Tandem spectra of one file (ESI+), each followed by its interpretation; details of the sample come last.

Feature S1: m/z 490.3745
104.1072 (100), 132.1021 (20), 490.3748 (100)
Likely LDGCC 16:0, CCCCCCCCCCCCCCCC(=O)OCC(O)COC(OCC[N+](C)(C)C)C(=O)[O-] or a close isomer (C26H51NO7, [M+H]+). RT 10.3 min.
Fragment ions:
104.1072 = C5H14NO+
132.1021 = C6H14NO2+
490.3748 = precursor
Candidates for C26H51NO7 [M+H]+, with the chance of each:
LDGCC 16:0, CCCCCCCCCCCCCCCC(=O)OCC(O)COC(OCC[N+](C)(C)C)C(=O)[O-] 0.84
none of these 0.16

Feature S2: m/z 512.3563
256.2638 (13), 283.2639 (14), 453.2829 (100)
Likely LDGCC 16:0, CCCCCCCCCCCCCCCC(=O)OCC(O)COC(OCC[N+](C)(C)C)C(=O)[O-] or a close isomer (C26H51NO7, [M+Na]+). This ion alone may not settle the call. RT 10.3 min.
Fragment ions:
256.2638 = C16H34NO+
283.2639 = C18H35O2+
453.2829 = C23H42NaO7+

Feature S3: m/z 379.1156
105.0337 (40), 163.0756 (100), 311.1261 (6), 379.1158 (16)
Ion C20H20NaO6+, likely [M+Na]+ of C20H20O6; structure open. RT 10.4 min.
Fragment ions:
105.0337 = C7H5O+
163.0756 = C10H11O2+
379.1158 = precursor
Candidates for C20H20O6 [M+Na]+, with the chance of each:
CC(COC(=O)C(C)OC(=O)c1ccccc1)OC(=O)c1ccccc1 (in silico) 0.06
CC(COC(=O)c1ccccc1)OC(=O)C(C)OC(=O)c1ccccc1 (in silico) 0.04
none of these 0.90

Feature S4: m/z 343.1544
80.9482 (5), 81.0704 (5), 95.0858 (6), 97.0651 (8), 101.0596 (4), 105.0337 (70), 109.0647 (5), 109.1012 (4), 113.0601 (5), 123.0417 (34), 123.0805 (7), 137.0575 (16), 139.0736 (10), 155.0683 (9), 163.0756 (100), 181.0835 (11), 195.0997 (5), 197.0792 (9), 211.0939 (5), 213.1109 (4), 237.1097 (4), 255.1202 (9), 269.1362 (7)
Tentatively Di(propylene glycol) dibenzoate, CC(COCC(C)OC(=O)c1ccccc1)OC(=O)c1ccccc1 (C20H22O5, [M+H]+). Class: Benzene and substituted derivatives. RT 10.4 min.
Fragment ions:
81.0704 = C6H9+
95.0858 = C7H11+
97.0651 = C6H9O+
101.0596 = C5H9O2+
105.0337 = C7H5O+
109.0647 = C7H9O+
109.1012 = C8H13+
113.0601 = C6H9O2+
163.0756 = C10H11O2+
Candidates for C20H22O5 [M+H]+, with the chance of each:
Di(propylene glycol) dibenzoate, CC(COCC(C)OC(=O)c1ccccc1)OC(=O)c1ccccc1 0.52
3-(3-benzoyloxypropoxy)propyl benzoate, O=C(OCCCOCCCOC(=O)c1ccccc1)c1ccccc1 0.08
2-(2-benzoyloxypropoxy)propyl benzoate, CC(COC(=O)c1ccccc1)OCC(C)OC(=O)c1ccccc1 0.05
none of these 0.35

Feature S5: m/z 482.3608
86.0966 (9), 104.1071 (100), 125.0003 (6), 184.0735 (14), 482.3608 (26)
Probably LPC O-16:0, C24H52NO6P, as [M+H]+. RT 10.4 min.
Fragment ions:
86.0966 = C5H12N+
104.1071 = C5H14NO+
125.0003 = C2H6O4P+
184.0735 = C5H15NO4P+
482.3608 = precursor

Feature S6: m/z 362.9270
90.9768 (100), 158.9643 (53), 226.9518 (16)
Probably not a sample metabolite as such: salt cluster ion, C5H5O10Na6+. RT 10.4 min.

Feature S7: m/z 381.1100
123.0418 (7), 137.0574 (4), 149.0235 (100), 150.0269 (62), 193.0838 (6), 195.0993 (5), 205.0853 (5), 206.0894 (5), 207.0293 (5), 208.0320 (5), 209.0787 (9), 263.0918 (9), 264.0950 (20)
Tentative composition C20H22KO5+. This ion alone may not settle the call. RT 10.5 min.
Fragment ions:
149.0235 = C8H5O3+
205.0853 = C12H13O3+
207.0293 = C10H7O5+
263.0918 = C14H15O5+

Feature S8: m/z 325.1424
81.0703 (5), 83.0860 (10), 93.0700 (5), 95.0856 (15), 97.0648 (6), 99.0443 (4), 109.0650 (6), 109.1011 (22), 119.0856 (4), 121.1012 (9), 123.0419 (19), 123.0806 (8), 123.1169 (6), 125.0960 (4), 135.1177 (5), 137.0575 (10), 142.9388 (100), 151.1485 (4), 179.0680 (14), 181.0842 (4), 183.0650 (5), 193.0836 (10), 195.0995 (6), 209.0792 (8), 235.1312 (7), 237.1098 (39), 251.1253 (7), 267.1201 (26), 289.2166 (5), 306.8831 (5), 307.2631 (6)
By mass alone: 123.1169 C9H15+, 121.1012 C9H13+, 109.1011 C8H13+, 109.0650 C7H9O+, 97.0648 C6H9O+, 95.0856 C7H11+, 83.0860 C6H11+, 81.0703 C6H9+. RT 10.5 min.

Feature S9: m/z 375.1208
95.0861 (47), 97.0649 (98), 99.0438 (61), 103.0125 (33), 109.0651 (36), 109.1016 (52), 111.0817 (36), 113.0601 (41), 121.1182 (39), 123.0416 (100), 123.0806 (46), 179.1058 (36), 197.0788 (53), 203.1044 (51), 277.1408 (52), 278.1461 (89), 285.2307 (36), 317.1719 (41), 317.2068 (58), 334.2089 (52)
Tentative composition C21H20NaO5+. RT 10.5 min.

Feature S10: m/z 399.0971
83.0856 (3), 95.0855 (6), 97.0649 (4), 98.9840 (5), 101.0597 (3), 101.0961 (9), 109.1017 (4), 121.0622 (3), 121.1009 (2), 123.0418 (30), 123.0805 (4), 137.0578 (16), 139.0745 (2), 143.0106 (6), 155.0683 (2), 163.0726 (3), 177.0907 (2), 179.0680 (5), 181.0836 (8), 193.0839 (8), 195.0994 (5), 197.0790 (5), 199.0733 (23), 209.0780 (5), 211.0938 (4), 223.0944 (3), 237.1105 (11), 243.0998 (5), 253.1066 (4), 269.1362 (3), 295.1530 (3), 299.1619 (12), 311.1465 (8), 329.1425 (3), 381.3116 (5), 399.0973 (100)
By mass alone: 121.1009 C9H13+, 109.1017 C8H13+, 101.0961 C6H13O+, 101.0597 C5H9O2+, 97.0649 C6H9O+, 95.0855 C7H11+, 83.0856 C6H11+. Candidate ion formulas, none certain: C20H19ClF3O3+, score 0.17; C19H19F3O4P+, score 0.10. RT 10.6 min.

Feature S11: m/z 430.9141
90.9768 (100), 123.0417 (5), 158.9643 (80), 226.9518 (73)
Probably not a sample metabolite as such: salt cluster ion, C6H6O12Na7+. RT 10.6 min.

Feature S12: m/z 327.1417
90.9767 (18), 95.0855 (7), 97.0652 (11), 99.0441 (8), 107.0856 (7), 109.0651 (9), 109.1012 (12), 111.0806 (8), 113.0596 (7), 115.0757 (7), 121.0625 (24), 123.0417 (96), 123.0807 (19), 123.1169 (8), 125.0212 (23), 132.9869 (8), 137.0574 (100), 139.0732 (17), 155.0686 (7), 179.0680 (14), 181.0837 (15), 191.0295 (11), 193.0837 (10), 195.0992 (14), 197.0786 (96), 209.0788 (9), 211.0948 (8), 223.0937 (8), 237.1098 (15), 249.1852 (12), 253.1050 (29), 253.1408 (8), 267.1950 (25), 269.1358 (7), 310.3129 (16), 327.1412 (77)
Ion C14H24NaO7+, likely [M+Na]+ of C14H24O7; structure open. RT 10.6 min.
Fragment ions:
95.0855 = C7H11+
97.0652 = C6H9O+
99.0441 = C5H7O2+
107.0856 = C8H11+
109.0651 = C7H9O+
109.1012 = C8H13+
111.0806 = C7H11O+
113.0596 = C6H9O2+
115.0757 = C6H11O2+
121.0625 = C6H10NaO+
123.1169 = C9H15+
125.0212 = C4H6NaO3+
137.0574 = C6H10NaO2+
139.0732 = C6H12NaO2+
155.0686 = C6H12NaO3+
179.0680 = C8H12NaO3+
181.0837 = C8H14NaO3+
193.0837 = C9H14NaO3+
195.0992 = C9H16NaO3+
197.0786 = C8H14NaO4+
209.0788 = C9H14NaO4+
211.0948 = C9H16NaO4+
223.0937 = C10H16NaO4+
237.1098 = C11H18NaO4+
253.1050 = C11H18NaO5+
253.1408 = C12H22NaO4+
269.1358 = C12H22NaO5+
327.1412 = precursor

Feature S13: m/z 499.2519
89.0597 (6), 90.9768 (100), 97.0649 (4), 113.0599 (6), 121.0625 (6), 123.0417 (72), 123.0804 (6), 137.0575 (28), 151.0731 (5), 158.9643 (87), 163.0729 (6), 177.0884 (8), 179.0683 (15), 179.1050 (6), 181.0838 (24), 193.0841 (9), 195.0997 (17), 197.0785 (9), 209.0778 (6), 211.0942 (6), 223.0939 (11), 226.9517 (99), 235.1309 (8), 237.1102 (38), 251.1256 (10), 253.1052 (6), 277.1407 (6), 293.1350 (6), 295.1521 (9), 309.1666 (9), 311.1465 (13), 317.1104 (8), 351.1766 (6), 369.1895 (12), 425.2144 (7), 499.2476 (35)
Tentative composition C23H40NaO10+. Some main peaks are unassigned, so the spectrum may be mixed. RT 10.6 min.

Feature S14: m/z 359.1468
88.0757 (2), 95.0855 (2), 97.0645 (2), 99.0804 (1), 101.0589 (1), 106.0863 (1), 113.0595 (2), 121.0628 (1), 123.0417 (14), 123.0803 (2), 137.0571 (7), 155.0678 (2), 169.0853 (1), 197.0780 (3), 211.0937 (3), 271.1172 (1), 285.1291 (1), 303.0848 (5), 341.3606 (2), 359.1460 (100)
Ion C18H24NaO6+, likely [M+Na]+ of C18H24O6; structure open. RT 10.7 min.
Fragment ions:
95.0855 = C7H11+
97.0645 = C6H9O+
99.0804 = C6H11O+
101.0589 = C5H9O2+
113.0595 = C6H9O2+
121.0628 = C6H10NaO+
137.0571 = C6H10NaO2+
155.0678 = C6H12NaO3+
169.0853 = C9H13O3+
197.0780 = C8H14NaO4+
211.0937 = C9H16NaO4+
271.1172 = C13H19O6+
303.0848 = C14H16NaO6+
359.1460 = precursor

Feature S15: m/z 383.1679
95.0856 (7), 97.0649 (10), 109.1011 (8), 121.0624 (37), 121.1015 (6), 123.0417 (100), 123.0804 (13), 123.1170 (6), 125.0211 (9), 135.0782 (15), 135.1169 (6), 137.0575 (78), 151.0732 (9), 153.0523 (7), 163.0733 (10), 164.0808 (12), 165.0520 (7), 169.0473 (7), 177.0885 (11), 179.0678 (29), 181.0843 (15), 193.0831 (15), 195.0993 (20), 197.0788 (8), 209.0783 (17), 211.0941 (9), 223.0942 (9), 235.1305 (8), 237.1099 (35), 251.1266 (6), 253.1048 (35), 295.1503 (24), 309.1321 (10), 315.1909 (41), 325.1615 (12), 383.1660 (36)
Ion C17H28NaO8+, likely [M+Na]+ of C17H28O8; structure open. RT 10.7 min.
Fragment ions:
95.0856 = C7H11+
97.0649 = C6H9O+
109.1011 = C8H13+
121.0624 = C6H10NaO+
121.1015 = C9H13+
123.1170 = C9H15+
125.0211 = C4H6NaO3+
135.0782 = C7H12NaO+
135.1169 = C10H15+
137.0575 = C6H10NaO2+
151.0732 = C7H12NaO2+
153.0523 = C6H10NaO3+
163.0733 = C8H12NaO2+
165.0520 = C7H10NaO3+
169.0473 = C6H10NaO4+
177.0885 = C9H14NaO2+
179.0678 = C8H12NaO3+
181.0843 = C8H14NaO3+
193.0831 = C9H14NaO3+
195.0993 = C9H16NaO3+
197.0788 = C8H14NaO4+
209.0783 = C9H14NaO4+
211.0941 = C9H16NaO4+
223.0942 = C10H16NaO4+
235.1305 = C12H20NaO3+
237.1099 = C11H18NaO4+
251.1266 = C12H20NaO4+
253.1048 = C11H18NaO5+
309.1321 = C14H22NaO6+
325.1615 = C15H26NaO6+
383.1660 = precursor

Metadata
Organism listed for the study: Coral
Instrument: Q Exactive
Study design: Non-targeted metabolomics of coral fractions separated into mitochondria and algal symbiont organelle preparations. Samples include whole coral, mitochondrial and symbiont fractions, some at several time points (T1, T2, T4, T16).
Data set: Coral Organelles
